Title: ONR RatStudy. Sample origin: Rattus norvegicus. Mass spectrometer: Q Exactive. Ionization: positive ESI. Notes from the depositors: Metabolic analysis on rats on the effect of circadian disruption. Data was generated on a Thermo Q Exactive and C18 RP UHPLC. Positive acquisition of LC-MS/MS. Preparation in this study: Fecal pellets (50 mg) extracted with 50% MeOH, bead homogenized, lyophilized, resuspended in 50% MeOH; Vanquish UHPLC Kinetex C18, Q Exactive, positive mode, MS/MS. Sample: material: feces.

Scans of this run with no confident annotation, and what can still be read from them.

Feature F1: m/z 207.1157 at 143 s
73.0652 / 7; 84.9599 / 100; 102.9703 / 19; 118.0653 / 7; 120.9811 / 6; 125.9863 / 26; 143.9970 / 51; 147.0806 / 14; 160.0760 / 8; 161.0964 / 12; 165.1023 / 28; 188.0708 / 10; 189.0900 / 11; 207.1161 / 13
No annotation.

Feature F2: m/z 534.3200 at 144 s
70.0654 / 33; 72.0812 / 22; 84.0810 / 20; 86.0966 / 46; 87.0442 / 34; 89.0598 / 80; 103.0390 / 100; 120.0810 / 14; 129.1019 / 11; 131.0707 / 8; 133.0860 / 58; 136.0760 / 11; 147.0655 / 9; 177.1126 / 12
Candidate ion formulas, none certain: C26H49NO8P+ (94% of fragment height); C28H44N3O7+ (100% of fragment height). The first would be C26H48NO8P as [M+H]+. Assuming C26H49NO8P+: peaks explained: 177.1126 C8H17O4+, 147.0655 C6H11O4+, 136.0760 C8H10NO+, 133.0860 C6H13O3+, 131.0707 C6H11O3+, 120.0810 C8H10N+, 103.0390 C4H7O3+, 89.0598 C4H9O2+, 87.0442 C4H7O2+, 86.0966 C5H12N+, 84.0810 C5H10N+, 72.0812 C4H10N+, 70.0654 C4H8N+.

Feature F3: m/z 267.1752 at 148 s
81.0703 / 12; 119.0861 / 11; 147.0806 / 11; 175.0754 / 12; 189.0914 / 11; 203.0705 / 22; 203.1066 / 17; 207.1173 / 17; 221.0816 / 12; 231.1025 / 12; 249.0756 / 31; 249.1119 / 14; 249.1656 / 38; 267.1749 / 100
Neutral losses: H2O to 249.1656. By mass alone: 119.0861 C9H11+, 81.0703 C6H9+.

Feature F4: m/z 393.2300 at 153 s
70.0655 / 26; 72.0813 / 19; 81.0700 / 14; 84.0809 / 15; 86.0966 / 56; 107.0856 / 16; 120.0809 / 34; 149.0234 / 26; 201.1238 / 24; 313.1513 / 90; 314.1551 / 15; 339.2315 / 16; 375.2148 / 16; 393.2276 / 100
By mass alone: 120.0809 C8H10N+, 107.0856 C8H11+, 86.0966 C5H12N+, 84.0809 C5H10N+, 81.0700 C6H9+, 72.0813 C4H10N+, 70.0655 C4H8N+. Often a marker: 120.0809 (phenylalanine immonium), 86.0966 (leucine or isoleucine immonium), 84.0809 (lysine or pipecolate immonium); isomers are possible.

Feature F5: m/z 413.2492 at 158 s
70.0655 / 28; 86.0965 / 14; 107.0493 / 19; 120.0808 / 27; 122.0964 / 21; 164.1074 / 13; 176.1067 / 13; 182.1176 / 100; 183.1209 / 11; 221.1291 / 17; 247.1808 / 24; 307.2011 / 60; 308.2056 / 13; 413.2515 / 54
By mass alone: 122.0964 C8H12N+, 120.0808 C8H10N+, 86.0965 C5H12N+, 70.0655 C4H8N+. Often a marker: 120.0808 (phenylalanine immonium), 70.0655 (proline immonium); isomers are possible.

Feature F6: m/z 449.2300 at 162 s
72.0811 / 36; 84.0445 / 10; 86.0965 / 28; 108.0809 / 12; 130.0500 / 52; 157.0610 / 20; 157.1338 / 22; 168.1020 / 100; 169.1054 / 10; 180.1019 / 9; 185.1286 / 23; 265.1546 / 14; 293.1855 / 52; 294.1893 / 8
Candidate ion formulas, none certain: C23H33N2O7+ (93% of fragment height). By mass alone: 130.0500 C5H8NO3+, 108.0809 C7H10N+, 86.0965 C5H12N+, 84.0445 C4H6NO+, 72.0811 C4H10N+. Often a marker: 86.0965 (leucine or isoleucine immonium); isomers are possible.

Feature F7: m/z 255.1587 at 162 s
67.0546 / 21 (C5H7+ (C9H16O4 lost)); 81.0701 / 40 (C6H9+ (C8H14O4 lost)); 93.0699 / 24 (C7H9+ (C7H14O4 lost)); 95.0855 / 37 (C7H11+ (C7H12O4 lost)); 107.0856 / 35 (C8H11+ (C6H12O4 lost)); 126.0915 / 23; 135.0803 / 32 (C9H11O+ (C5H12O3 lost)); 159.1166 / 24 (C12H15+ (C2H8O4 lost)); 173.1327 / 41 (C13H17+ (CH6O4 lost)); 191.1432 / 29 (C13H19O+ (CH2O2 + H2O lost)); 201.1274 / 25 (C14H17O+ (3 H2O lost)); 219.1383 / 63 (C14H19O2+ (2 H2O lost)); 237.1488 / 100 (C14H21O3+ (H2O lost)); 255.1566 / 43 (precursor)
Likely formula C14H22O4 ([M+H]+, ion C14H23O4+). (p = 0.85)

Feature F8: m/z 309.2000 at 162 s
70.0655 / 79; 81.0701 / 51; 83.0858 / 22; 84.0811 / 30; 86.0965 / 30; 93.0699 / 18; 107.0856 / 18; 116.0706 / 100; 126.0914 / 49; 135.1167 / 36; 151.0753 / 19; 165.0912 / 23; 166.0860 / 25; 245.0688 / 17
By mass alone: 135.1167 C10H15+, 116.0706 C5H10NO2+, 107.0856 C8H11+, 93.0699 C7H9+, 86.0965 C5H12N+, 84.0811 C5H10N+, 83.0858 C6H11+, 81.0701 C6H9+, 70.0655 C4H8N+. Often a marker: 86.0965 (leucine or isoleucine immonium), 84.0811 (lysine or pipecolate immonium), 70.0655 (proline immonium); isomers are possible.

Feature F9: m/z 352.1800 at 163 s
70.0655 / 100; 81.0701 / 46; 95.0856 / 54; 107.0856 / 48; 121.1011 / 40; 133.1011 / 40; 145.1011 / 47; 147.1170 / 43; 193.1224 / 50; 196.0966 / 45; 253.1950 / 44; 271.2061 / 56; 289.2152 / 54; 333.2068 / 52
By mass alone: 147.1170 C11H15+, 145.1011 C11H13+, 133.1011 C10H13+, 121.1011 C9H13+, 107.0856 C8H11+, 95.0856 C7H11+, 81.0701 C6H9+, 70.0655 C4H8N+. Often a marker: 70.0655 (proline immonium); isomers are possible.

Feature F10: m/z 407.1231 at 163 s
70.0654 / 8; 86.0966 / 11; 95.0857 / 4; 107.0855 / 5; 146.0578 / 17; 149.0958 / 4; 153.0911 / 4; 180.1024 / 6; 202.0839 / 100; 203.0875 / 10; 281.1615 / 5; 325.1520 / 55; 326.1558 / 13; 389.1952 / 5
By mass alone: 86.0966 C5H12N+, 70.0654 C4H8N+.

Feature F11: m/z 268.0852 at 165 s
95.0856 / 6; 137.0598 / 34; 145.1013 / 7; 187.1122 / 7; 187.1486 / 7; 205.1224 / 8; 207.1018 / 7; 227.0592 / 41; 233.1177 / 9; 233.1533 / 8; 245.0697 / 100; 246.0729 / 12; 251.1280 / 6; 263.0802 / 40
Reads as metal adduct ion. (p = 0.55)

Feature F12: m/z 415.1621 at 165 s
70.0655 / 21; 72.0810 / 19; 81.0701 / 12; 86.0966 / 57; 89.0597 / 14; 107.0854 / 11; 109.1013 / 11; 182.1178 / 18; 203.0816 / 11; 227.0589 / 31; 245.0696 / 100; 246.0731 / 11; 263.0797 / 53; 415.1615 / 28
Candidate ion formulas, none certain: C20H23N4O6+ (93% of fragment height). By mass alone: 109.1013 C8H13+, 107.0854 C8H11+, 89.0597 C4H9O2+, 86.0966 C5H12N+, 81.0701 C6H9+, 72.0810 C4H10N+, 70.0655 C4H8N+. Often a marker: 86.0966 (leucine or isoleucine immonium), 70.0655 (proline immonium); isomers are possible.

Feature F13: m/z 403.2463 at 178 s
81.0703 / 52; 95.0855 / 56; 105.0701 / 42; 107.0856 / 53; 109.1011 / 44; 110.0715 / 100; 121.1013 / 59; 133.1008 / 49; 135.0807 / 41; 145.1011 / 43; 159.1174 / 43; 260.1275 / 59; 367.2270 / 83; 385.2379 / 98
Neutral losses: H2O to 385.2379, 2 H2O to 367.2270. By mass alone: 159.1174 C12H15+, 145.1011 C11H13+, 133.1008 C10H13+, 121.1013 C9H13+, 109.1011 C8H13+, 107.0856 C8H11+, 105.0701 C8H9+, 95.0855 C7H11+, 81.0703 C6H9+.

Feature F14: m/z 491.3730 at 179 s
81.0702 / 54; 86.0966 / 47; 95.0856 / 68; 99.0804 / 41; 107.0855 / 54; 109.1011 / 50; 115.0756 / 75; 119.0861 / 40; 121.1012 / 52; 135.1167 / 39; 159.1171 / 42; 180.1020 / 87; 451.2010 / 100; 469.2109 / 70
By mass alone: 159.1171 C12H15+, 135.1167 C10H15+, 121.1012 C9H13+, 119.0861 C9H11+, 109.1011 C8H13+, 107.0855 C8H11+, 95.0856 C7H11+, 86.0966 C5H12N+, 81.0702 C6H9+. Often a marker: 86.0966 (leucine or isoleucine immonium); isomers are possible.

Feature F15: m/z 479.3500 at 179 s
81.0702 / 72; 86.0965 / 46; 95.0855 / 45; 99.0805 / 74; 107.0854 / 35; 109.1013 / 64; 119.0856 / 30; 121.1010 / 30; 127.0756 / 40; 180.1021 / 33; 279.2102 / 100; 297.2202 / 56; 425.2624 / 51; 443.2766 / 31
By mass alone: 121.1010 C9H13+, 119.0856 C9H11+, 109.1013 C8H13+, 107.0854 C8H11+, 95.0855 C7H11+, 86.0965 C5H12N+, 81.0702 C6H9+. Often a marker: 86.0965 (leucine or isoleucine immonium); isomers are possible.
